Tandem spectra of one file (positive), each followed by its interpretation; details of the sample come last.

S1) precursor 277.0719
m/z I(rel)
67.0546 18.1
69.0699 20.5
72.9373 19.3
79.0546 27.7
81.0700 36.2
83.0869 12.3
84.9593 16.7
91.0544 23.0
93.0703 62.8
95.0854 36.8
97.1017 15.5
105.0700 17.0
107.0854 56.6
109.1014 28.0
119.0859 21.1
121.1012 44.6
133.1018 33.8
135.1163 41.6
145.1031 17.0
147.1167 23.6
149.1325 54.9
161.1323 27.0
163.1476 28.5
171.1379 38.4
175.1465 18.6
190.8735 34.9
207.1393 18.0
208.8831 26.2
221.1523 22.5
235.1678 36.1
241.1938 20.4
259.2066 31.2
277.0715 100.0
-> Reads as inorganic or metal-containing ion. A better scan would help confirm this. Confidence 0.78. The spectrum may be mixed. tR 751 s. CE 32.

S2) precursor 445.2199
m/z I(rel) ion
55.0549 1.4
81.0704 1.5
107.0493 1.7
119.0488 1.1
123.0438 1.4
157.0638 1.4
165.0552 1.4
185.0947 1.1
244.1038 4.0
271.1307 10.9 C15H20NaO3+
323.1501 2.1
341.2094 29.1 C20H30NaO3+
355.2248 5.5 C21H32NaO3+ loss of C2H2O4
357.2058 1.1
375.1815 1.5
383.2195 100.0 C22H32NaO4+ loss of CH2O3
399.2133 3.8
401.2109 1.5
419.2112 1.4
426.7198 2.6
427.2080 10.4 C23H32NaO6+ loss of H2O
435.7223 3.9
436.2379 2.5
436.7359 1.7
-> Ion formula probably C23H34NaO7+. Confidence 0.58. tR 752 s. CE 32.

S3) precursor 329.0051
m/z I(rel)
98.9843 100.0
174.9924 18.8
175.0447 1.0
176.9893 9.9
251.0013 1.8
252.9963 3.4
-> Ion formula probably C9H19Cl3O4P+. The selected precursor is its M+2 isotope peak. Confidence 0.78. tR 752 s. CE 32.

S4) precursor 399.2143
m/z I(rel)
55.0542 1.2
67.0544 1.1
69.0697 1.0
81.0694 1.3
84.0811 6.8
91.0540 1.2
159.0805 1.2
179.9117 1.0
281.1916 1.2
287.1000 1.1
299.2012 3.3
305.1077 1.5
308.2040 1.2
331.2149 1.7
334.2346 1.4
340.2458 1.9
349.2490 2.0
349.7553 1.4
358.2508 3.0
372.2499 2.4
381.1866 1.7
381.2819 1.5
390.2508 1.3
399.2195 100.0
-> By mass alone: 91.0540 C7H7+, 84.0811 C5H10N+, 81.0694 C6H9+, 69.0697 C5H9+, 67.0544 C5H7+, 55.0542 C4H7+. Commonly read as 91.0540 (benzyl or tropylium), 84.0811 (lysine or pipecolate immonium), though other structures fit. Formula: undetermined. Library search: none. The spectrum may be mixed. tR 752 s. CE 32.

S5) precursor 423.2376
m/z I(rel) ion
69.0698 7.8 C5H9+
81.0698 9.9 C6H9+
84.0257 7.3
93.0700 10.1 C7H9+
109.0649 8.5 C7H9O+
119.0848 9.3 C9H11+
139.1109 19.5
143.1497 7.5
169.1021 17.8 C13H13+
183.1019 82.1 C10H15O3+
187.1115 22.0 C13H15O+
205.1230 100.0 C13H17O2+
223.1320 29.2
341.2066 20.7
359.2280 10.2
369.2082 8.5
387.2170 62.3 C23H31O5+ loss of 2 H2O
391.1591 21.9
391.7323 10.5
400.7329 17.8
401.2347 11.7
405.2227 33.5
409.1637 10.2
-> Ion formula probably C23H35O7+. Confidence 0.51. tR 752 s. CE 32.

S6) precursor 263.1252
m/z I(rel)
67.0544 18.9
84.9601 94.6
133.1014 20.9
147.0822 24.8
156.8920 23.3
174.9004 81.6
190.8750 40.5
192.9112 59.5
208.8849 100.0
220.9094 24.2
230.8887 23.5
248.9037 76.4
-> Reads as inorganic or metal-containing ion. Confidence 0.80. The spectrum may be mixed. tR 752 s. CE 32.

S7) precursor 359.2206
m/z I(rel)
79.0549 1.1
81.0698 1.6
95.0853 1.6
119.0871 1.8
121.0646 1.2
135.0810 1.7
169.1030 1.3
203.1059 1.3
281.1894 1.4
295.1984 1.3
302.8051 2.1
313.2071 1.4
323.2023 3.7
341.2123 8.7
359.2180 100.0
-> By mass alone: 135.0810 C9H11O+, 121.0646 C8H9O+, 95.0853 C7H11+, 81.0698 C6H9+. Formula: undetermined. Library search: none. tR 752 s. CE 32.

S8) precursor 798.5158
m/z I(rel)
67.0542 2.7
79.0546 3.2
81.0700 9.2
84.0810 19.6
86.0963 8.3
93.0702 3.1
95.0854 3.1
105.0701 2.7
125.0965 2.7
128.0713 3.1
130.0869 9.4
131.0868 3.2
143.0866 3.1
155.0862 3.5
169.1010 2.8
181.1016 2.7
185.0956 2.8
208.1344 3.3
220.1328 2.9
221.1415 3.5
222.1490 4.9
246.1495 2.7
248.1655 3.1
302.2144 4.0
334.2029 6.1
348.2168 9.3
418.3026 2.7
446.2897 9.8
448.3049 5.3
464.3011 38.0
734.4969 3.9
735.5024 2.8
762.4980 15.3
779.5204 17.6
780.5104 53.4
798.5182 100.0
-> By mass alone: 169.1010 C13H13+, 155.0862 C12H11+, 130.0869 C6H12NO2+, 128.0713 C6H10NO2+, 125.0965 C8H13O+, 105.0701 C8H9+, 95.0854 C7H11+, 93.0702 C7H9+, 86.0963 C5H12N+, 84.0810 C5H10N+, 81.0700 C6H9+, 79.0546 C6H7+. Commonly read as 86.0963 (leucine or isoleucine immonium), 84.0810 (lysine or pipecolate immonium), though other structures fit. Formula: undetermined. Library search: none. tR 752 s. CE 32.

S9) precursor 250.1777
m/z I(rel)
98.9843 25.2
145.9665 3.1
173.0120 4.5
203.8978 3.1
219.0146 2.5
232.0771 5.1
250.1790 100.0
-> Composition C13H25NNaO2+; not identified further. Another ion of the same compound would help confirm this. tR 753 s. CE 32.

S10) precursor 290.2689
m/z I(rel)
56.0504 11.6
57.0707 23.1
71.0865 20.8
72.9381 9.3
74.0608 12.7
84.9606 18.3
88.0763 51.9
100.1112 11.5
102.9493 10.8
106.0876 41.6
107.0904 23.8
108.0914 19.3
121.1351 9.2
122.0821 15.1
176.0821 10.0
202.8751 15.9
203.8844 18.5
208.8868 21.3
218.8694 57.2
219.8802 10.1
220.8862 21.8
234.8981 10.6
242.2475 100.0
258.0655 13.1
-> Composition C16H36NO3+; not identified further. A better scan would help confirm this. tR 753 s. CE 32.

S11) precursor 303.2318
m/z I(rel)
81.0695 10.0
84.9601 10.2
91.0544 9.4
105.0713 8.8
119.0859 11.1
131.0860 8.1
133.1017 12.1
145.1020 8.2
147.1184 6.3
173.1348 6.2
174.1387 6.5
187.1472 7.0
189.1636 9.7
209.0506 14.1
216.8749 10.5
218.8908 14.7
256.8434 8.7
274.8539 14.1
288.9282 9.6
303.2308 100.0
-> Composition C20H31O2+; not identified further. tR 753 s. CE 32.

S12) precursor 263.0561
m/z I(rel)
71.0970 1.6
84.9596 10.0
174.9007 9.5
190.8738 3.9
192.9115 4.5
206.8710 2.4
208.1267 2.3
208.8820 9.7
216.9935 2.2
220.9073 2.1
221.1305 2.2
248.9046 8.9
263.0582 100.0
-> Reads as inorganic or metal-containing ion. Confidence 0.80. tR 753 s. CE 32.

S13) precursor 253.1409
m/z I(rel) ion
57.0702 5.1 C4H9+
84.9598 26.6
98.9843 100.0
100.9881 4.7
119.1058 3.7
163.0061 8.2
175.0053 5.0
197.1222 7.6
221.1528 6.8
238.9455 12.4
253.1402 98.1 precursor
-> Ion formula probably C12H22NaO4+. This spectrum alone may not be enough to confirm it. Confidence 0.59. The spectrum may be mixed. tR 754 s. CE 32.

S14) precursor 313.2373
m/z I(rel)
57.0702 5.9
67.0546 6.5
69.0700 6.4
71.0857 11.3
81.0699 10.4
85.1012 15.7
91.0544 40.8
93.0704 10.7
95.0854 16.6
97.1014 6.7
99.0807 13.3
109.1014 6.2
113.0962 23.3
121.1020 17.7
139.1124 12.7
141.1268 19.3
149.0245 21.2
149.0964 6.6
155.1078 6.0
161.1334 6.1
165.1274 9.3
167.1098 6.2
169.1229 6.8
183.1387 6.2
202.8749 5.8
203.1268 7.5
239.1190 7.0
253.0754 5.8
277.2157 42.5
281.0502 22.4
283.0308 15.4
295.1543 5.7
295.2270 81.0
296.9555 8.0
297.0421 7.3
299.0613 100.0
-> Neutral losses: H2O to 295.2270, 2 H2O to 277.2157. By mass alone: 169.1229 C10H17O2+, 165.1274 C11H17O+, 139.1124 C9H15O+, 113.0962 C7H13O+, 109.1014 C8H13+, 99.0807 C6H11O+, 97.1014 C7H13+, 95.0854 C7H11+, 93.0704 C7H9+, 91.0544 C7H7+, 85.1012 C6H13+, 81.0699 C6H9+, 71.0857 C5H11+, 69.0700 C5H9+, 67.0546 C5H7+, 57.0702 C4H9+. Commonly read as 91.0544 (benzyl or tropylium), though other structures fit. Formula: undetermined. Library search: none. tR 755 s. CE 32.

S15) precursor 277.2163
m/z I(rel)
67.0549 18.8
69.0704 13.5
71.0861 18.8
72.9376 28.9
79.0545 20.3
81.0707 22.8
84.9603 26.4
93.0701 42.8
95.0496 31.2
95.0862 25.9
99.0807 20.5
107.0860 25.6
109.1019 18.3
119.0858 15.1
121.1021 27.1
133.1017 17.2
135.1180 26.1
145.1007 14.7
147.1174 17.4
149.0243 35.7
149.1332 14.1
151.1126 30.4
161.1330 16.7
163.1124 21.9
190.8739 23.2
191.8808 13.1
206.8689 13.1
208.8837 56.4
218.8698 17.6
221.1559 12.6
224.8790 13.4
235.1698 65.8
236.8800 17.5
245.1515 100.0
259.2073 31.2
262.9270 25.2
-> Neutral losses: C3H6 to 235.1698. By mass alone: 163.1124 C11H15O+, 161.1330 C12H17+, 149.1332 C11H17+, 147.1174 C11H15+, 133.1017 C10H13+, 119.0858 C9H11+, 109.1019 C8H13+, 107.0860 C8H11+, 99.0807 C6H11O+, 95.0862 C7H11+, 95.0496 C6H7O+, 93.0701 C7H9+, 79.0545 C6H7+, 71.0861 C5H11+, 69.0704 C5H9+. Formula: undetermined. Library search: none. The spectrum may be mixed. tR 755 s. CE 32.

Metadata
Organism or sample type: Homo sapiens
Mass spectrometer: Thermo Q Exactive HF-X Orbitrap
Study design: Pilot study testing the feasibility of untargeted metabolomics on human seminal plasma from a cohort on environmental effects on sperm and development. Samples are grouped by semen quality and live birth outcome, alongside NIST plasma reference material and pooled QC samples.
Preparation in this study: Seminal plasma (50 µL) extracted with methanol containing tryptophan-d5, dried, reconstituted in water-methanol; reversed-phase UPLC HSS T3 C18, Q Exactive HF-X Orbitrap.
Material: seminal plasma
Clinical group: low semen quality
Birth outcome: Not-live birth
Run details: seminal quality: LSQ
Title: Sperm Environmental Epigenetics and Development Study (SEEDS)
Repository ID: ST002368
